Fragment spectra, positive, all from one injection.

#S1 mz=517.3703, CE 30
strong (>30%): 517.371 [C26H54NaO8+ (precursor)]
weak (<5%): 59.050 [C3H7O+] 68.010 89.060 [C4H9O2+]
Annotation: Ion C26H54NaO8+, likely [M+Na]+ of C26H54O8; structure open. Class: Organooxygen compounds. This ion alone may not settle the call. Estimated probability 0.92. RT 848 s.

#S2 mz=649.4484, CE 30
strong (>30%): 649.449 [C32H66NaO11+ (precursor)]
weak (<5%): 57.034 [C3H5O+] 59.050 [C3H7O+] 87.044 [C4H7O2+] 89.060 [C4H9O2+] 110.036 [C6H6O2+•] 117.091 [C6H13O2+] 133.086
Annotation: Ion C32H66NaO11+, likely [M+Na]+ of C32H66O11; structure open. This ion alone may not settle the call. Estimated probability 0.79. RT 848 s.

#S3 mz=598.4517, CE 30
strong (>30%): 57.071 [C4H9+] 59.050 [C3H7O+] 71.086 [C5H11+] 85.101 [C6H13+] 89.060 [C4H9O2+] 101.060 [C5H9O2+] 115.075 [C6H11O2+] 133.086 213.185 [C13H25O2+] 598.452 [C30H64NO10+ (precursor)]
medium (5-30%): 57.034 [C3H5O+] 87.044 [C4H7O2+] 117.091 [C6H13O2+] 141.164 [C10H21+]
Annotation: Ion C30H64NO10+, likely [M+NH4]+ of C30H60O10; structure open. Estimated probability 0.76. RT 849 s.

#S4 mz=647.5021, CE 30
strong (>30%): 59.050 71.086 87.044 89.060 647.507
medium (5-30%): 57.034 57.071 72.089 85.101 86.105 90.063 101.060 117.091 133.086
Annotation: Small ions: 117.091 C6H13O2+, 101.060 C5H9O2+, 89.060 C4H9O2+, 87.044 C4H7O2+, 85.101 C6H13+, 71.086 C5H11+, 59.050 C3H7O+, 57.071 C4H9+, 57.034 C3H5O+. Possible markers: 89.060 (polyethylene glycol unit). RT 849 s.

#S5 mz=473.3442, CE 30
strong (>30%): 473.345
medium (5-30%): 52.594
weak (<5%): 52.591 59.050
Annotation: Best ion formula, uncertain: C24H50NaO7+. This ion alone may not settle the call. RT 849 s.

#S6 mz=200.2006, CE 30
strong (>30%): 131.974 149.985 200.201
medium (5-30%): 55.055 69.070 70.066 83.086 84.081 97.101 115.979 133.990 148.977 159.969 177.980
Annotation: Best ion formula, uncertain: C12H26NO+. RT 850 s.

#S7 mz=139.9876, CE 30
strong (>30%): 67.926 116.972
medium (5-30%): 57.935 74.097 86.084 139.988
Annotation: Reads as inorganic or metal-containing ion. Estimated probability 0.80. RT 850 s.

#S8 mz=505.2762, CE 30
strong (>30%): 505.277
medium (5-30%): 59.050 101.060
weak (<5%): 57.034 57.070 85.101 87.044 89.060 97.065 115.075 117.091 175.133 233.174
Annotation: Formula candidates: C23H41N2O10+, score 0.39; C21H46O11P+, score 0.32. Small ions: 117.091 C6H13O2+, 115.075 C6H11O2+, 101.060 C5H9O2+, 97.065 C6H9O+, 89.060 C4H9O2+, 87.044 C4H7O2+, 85.101 C6H13+, 59.050 C3H7O+, 57.070 C4H9+, 57.034 C3H5O+. Possible markers: 89.060 (polyethylene glycol unit). RT 850 s.

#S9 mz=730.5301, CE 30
strong (>30%): 57.071 [C4H9+] 59.050 [C3H7O+] 71.086 [C5H11+] 85.101 [C6H13+] 87.044 [C4H7O2+] 89.060 [C4H9O2+] 101.060 [C5H9O2+] 133.086 730.531 [C36H76NO13+ (precursor)]
medium (5-30%): 57.034 [C3H5O+] 73.029 [C3H5O2+] 110.036 [C6H6O2+•] 117.091 [C6H13O2+] 193.049 [C10H9O4+]
Annotation: Ion C36H76NO13+, likely [M+NH4]+ of C36H72O13; structure open. Estimated probability 0.75. RT 850 s.
Ranked candidates for C36H72O13 [M+NH4]+: CC(O)COC(C)COC(C)COC(C)COC(C)COC(C)COC(C)COC(C)COC(C)COC(C)COC(C)COCC1CO1 (in silico) (0.11); CC(CO)OCC(C)OCC(C)OCC(C)OCC(C)OCC(C)OCC(C)OCC(C)OCC(C)OCC(C)OCC(C)OCC1CO1 (in silico) (0.03); something else (0.86)

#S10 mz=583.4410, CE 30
strong (>30%): 57.071 [C4H9+] 59.050 [C3H7O+] 71.086 [C5H11+] 85.101 [C6H13+] 89.060 [C4H9O2+] 133.086
medium (5-30%): 87.044 [C4H7O2+] 99.117 [C7H15+] 103.075 [C5H11O2+] 117.091 [C6H13O2+] 141.164 [C10H21+] 177.112 [C8H17O4+] 221.138 [C10H21O5+] 385.244 [C17H37O9+ (C13H26O lost)]
Annotation: [M+H]+ of C30H62O10; probably Polidocanol, CCCCCCCCCCCCOCCOCCOCCOCCOCCOCCOCCOCCOCCO or a near isomer. Class: Organooxygen compounds. Estimated probability 0.83. RT 851 s.
Ranked candidates for C30H62O10 [M+H]+: Polidocanol, CCCCCCCCCCCCOCCOCCOCCOCCOCCOCCOCCOCCOCCO (0.83); something else (0.17)

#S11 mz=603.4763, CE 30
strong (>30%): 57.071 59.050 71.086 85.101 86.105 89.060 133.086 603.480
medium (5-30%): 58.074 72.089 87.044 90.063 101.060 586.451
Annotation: Neutral losses: NH3 to 586.451. Small ions: 101.060 C5H9O2+, 89.060 C4H9O2+, 87.044 C4H7O2+, 85.101 C6H13+, 71.086 C5H11+, 59.050 C3H7O+, 57.071 C4H9+. Possible markers: 89.060 (polyethylene glycol unit). RT 851 s.

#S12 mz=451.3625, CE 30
strong (>30%): 57.071 [C4H9+] 71.086 [C5H11+] 85.101 [C6H13+] 89.060
medium (5-30%): 59.050 [C3H7O+] 87.044 [C4H7O2+] 99.117 [C7H15+] 103.075 [C5H11O2+] 131.107 [C7H15O2+] 133.086 141.164 [C10H21+] 177.112 235.154 [C11H23O5+] 253.165 [C11H25O6+ (C13H26O lost)]
Annotation: [M+H]+ of C24H50O7; a weak lead is Hexaethylene glycol monododecyl ether, CCCCCCCCCCCCOCCOCCOCCOCCOCCOCCO or something close to it. Class: Organooxygen compounds. Estimated probability 0.53. RT 851 s.
Ranked candidates for C24H50O7 [M+H]+: Hexaethylene glycol monododecyl ether, CCCCCCCCCCCCOCCOCCOCCOCCOCCOCCO (0.53); something else (0.47)

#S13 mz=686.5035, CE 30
strong (>30%): 57.071 [C4H9+] 59.050 [C3H7O+] 71.086 [C5H11+] 85.101 [C6H13+] 101.060 [C5H9O2+] 686.505 [C34H72NO12+ (precursor)]
medium (5-30%): 57.034 [C3H5O+] 87.044 [C4H7O2+] 89.060 [C4H9O2+] 117.091 [C6H13O2+] 133.086 145.086 [C7H13O3+]
weak (<5%): 110.036 177.112 [C8H17O4+]
Annotation: Best ion formula, uncertain: C34H72NO12+. Estimated probability 0.50. RT 852 s.

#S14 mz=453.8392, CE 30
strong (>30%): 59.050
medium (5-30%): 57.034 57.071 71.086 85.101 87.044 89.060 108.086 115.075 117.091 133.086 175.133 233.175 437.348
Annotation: Small ions: 117.091 C6H13O2+, 115.075 C6H11O2+, 89.060 C4H9O2+, 87.044 C4H7O2+, 85.101 C6H13+, 71.086 C5H11+, 59.050 C3H7O+. Possible markers: 89.060 (polyethylene glycol unit). The spectrum may be mixed. RT 852 s.

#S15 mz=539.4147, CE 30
strong (>30%): 57.071 [C4H9+] 71.086 [C5H11+] 85.101 [C6H13+] 89.060 [C4H9O2+] 133.086 177.112 [C8H17O4+]
medium (5-30%): 59.050 [C3H7O+] 73.065 [C4H9O+] 87.044 [C4H7O2+] 99.117 [C7H15+] 103.075 [C5H11O2+] 141.164 [C10H21+] 283.175 [C12H27O7+] 341.217 [C15H33O8+ (C13H26O lost)]
Annotation: [M+H]+ of C28H58O9; a weak lead is Octaethylene glycol monododecyl ether, CCCCCCCCCCCCOCCOCCOCCOCCOCCOCCOCCOCCO or something close to it. Class: Organooxygen compounds. Estimated probability 0.69. RT 852 s.
Ranked candidates for C28H58O9 [M+H]+: Octaethylene glycol monododecyl ether, CCCCCCCCCCCCOCCOCCOCCOCCOCCOCCOCCOCCO (0.69); something else (0.31)

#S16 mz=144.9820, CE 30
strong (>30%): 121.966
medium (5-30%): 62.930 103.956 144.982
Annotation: Reads as inorganic or metal-containing ion. Estimated probability 0.80. RT 852 s.

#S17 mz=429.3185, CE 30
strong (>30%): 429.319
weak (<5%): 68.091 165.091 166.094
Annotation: Ion formula C22H46NaO6+; adduct and structure open. This ion alone may not settle the call. RT 852 s.

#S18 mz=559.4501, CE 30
strong (>30%): 57.071 [C4H9+] 59.050 [C3H7O+] 71.086 [C5H11+] 72.089 85.101 [C6H13+] 86.105 89.060 133.086 542.424 559.450 [C34H64KO3+ (precursor)]
medium (5-30%): 58.074 87.044 [C4H7O2+] 90.063 134.089
Annotation: Best ion formula, uncertain: C34H64KO3+. This ion alone may not settle the call. Estimated probability 0.75. RT 853 s.

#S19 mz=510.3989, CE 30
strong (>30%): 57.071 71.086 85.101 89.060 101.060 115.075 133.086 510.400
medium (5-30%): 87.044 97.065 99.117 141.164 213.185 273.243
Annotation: Formula candidates: C26H56NO8+, score 0.48. Small ions: 141.164 C10H21+, 115.075 C6H11O2+, 101.060 C5H9O2+, 99.117 C7H15+, 97.065 C6H9O+, 89.060 C4H9O2+, 87.044 C4H7O2+, 85.101 C6H13+, 71.086 C5H11+, 57.071 C4H9+. Possible markers: 89.060 (polyethylene glycol unit). RT 853 s.

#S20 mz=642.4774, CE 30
strong (>30%): 57.071 [C4H9+] 71.086 [C5H11+] 85.101 [C6H13+] 101.060 [C5H9O2+] 642.479 [C32H68NO11+ (precursor)]
medium (5-30%): 57.034 [C3H5O+] 59.050 [C3H7O+] 87.044 [C4H7O2+] 89.060 [C4H9O2+] 133.086 145.086 [C7H13O3+]
weak (<5%): 99.117 [C7H15+] 141.164 [C10H21+] 233.139 [C11H21O5+]
Annotation: Ion C32H68NO11+, likely [M+NH4]+ of C32H64O11; structure open. Estimated probability 0.78. RT 853 s.

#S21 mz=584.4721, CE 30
strong (>30%): 57.071 [C4H9+] 59.050 [C3H7O+] 71.086 [C5H11+] 85.101 [C6H13+] 89.060 [C4H9O2+] 584.472 [C30H66NO9+ (precursor)]
medium (5-30%): 57.034 [C3H5O+] 87.044 [C4H7O2+] 101.060 [C5H9O2+] 117.091 [C6H13O2+] 133.086 177.112 [C8H17O4+] 256.263 [C16H34NO+] 341.219
Annotation: Best ion formula, uncertain: C30H66NO9+. Class: Organooxygen compounds. Estimated probability 0.80. RT 853 s.

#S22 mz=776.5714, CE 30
strong (>30%): 57.071 [C4H9+] 59.050 [C3H7O+] 71.086 [C5H11+] 85.101 [C6H13+] 87.044 [C4H7O2+] 89.060 [C4H9O2+] 133.086 776.573 [C38H82NO14+ (precursor)]
medium (5-30%): 57.034 [C3H5O+] 110.036 117.091 [C6H13O2+] 141.164 [C10H21+] 177.112 [C8H17O4+] 503.306 [C22H47O12+]
Annotation: Ion C38H82NO14+, likely [M+NH4]+ of C38H78O14; structure open. Class: Organooxygen compounds. A better scan would help confirm this. Estimated probability 0.87. RT 853 s.
Ranked candidates for C38H78O14 [M+NH4]+: CCCCCCCCCCCCOCCOCCOCCOCCOCCOCCOCCOCCOCCOCCOCCOCCOCCO (0.38); something else (0.62)

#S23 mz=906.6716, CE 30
strong (>30%): 117.091 [C6H13O2+] 175.133 [C9H19O3+] 233.175 [C12H25O4+] 906.671 [C45H96NO16+ (precursor)]
medium (5-30%): 87.044 [C4H7O2+] 89.060 [C4H9O2+ (piece *COC(C)CO)] 99.080 [C6H11O+] 101.096 [C6H13O+] 115.075 [C6H11O2+] 133.086 193.049 [C10H9O4+] 291.217 [C15H31O5+] 349.258 [C18H37O6+] 889.645 [C45H93O16+ (NH3 lost)]
Annotation: Likely CC(O)COC(C)COC(C)COC(C)COC(C)COC(C)COC(C)COC(C)COC(C)COC(C)COC(C)COC(C)COC(C)COC(C)COC(C)CO (C45H92O16, [M+NH4]+). Class: Organooxygen compounds. Estimated probability 0.74. RT 853 s.
Ranked candidates for C45H92O16 [M+NH4]+: CC(O)COC(C)COC(C)COC(C)COC(C)COC(C)COC(C)COC(C)COC(C)COC(C)COC(C)COC(C)COC(C)COC(C)COC(C)CO (0.74); something else (0.26)

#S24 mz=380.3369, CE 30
strong (>30%): 57.071 [C4H9+] 59.050 [C3H7O+] 71.086 [C5H11+] 85.101 [C6H13+] 89.060 223.154 [C10H23O5+ (C10H23N lost)] 363.311 [C20H43O5+ (NH3 lost)]
medium (5-30%): 99.117 [C7H15+] 103.075 [C5H11O2+] 107.070 [C4H11O3+] 141.164 [C10H21+] 147.102 [C7H15O3+] 165.112 [C7H17O4+] 364.313
Annotation: [M+NH4]+ of C20H42O5; a weak lead is 2-[2-[2-[2-(5-methylundecoxy)ethoxy]ethoxy]ethoxy]ethanol, CCCCCCC(C)CCCCOCCOCCOCCOCCO or something close to it. Class: Organooxygen compounds. Estimated probability 0.51. RT 854 s.

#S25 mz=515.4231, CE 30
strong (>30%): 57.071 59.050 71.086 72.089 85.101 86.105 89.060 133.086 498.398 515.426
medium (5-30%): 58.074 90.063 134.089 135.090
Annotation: Small ions: 89.060 C4H9O2+, 85.101 C6H13+, 71.086 C5H11+. Possible markers: 89.060 (polyethylene glycol unit). RT 854 s.

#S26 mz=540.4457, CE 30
strong (>30%): 57.071 [C4H9+] 71.086 [C5H11+] 85.101 [C6H13+] 89.060 133.086 540.447 [C28H62NO8+ (precursor)]
medium (5-30%): 59.050 [C3H7O+] 103.075 [C5H11O2+] 141.164 [C10H21+] 177.112 256.264 [C16H34NO+] 297.191 [C13H29O7+] 311.295 495.390 [C26H55O8+ (C2H7N lost)]
Annotation: Best ion formula, uncertain: C28H62NO8+. Estimated probability 0.54. RT 854 s.

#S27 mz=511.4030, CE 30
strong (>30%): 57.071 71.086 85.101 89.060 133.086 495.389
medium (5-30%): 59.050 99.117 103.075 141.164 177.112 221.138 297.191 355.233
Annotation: Small ions: 141.164 C10H21+, 103.075 C5H11O2+, 99.117 C7H15+, 89.060 C4H9O2+, 85.101 C6H13+, 71.086 C5H11+, 59.050 C3H7O+, 57.071 C4H9+. Possible markers: 89.060 (polyethylene glycol unit). RT 855 s.

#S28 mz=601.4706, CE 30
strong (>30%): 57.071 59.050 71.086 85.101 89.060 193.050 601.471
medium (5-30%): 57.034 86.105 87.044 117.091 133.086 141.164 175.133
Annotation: [M+NH4]+ of C30H62O10; a weak lead is CCCCCCCCCCOCC(C)OCC(C)OCCOCCOCCOCCOCCOCCOCCO or something close to it. Class: Organooxygen compounds. The selected precursor is its M+1 isotope peak. Estimated probability 0.60. RT 855 s.

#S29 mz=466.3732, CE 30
strong (>30%): 57.071 [C4H9+] 71.086 [C5H11+] 85.101 [C6H13+] 89.060 101.060 [C5H9O2+] 115.075 [C6H11O2+] 294.316 466.375 [C24H52NO7+ (precursor)]
medium (5-30%): 59.050 [C3H7O+] 87.044 [C4H7O2+] 133.086 141.164 [C10H21+] 177.112 312.326 [C20H42NO+ (C4H10O6 lost)]
Annotation: Best ion formula, uncertain: C24H52NO7+. This spectrum alone may not be enough to confirm it. Estimated probability 0.62. RT 856 s.

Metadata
Mass spectrometer: Thermo Scientific Q Exactive Plus
Accession: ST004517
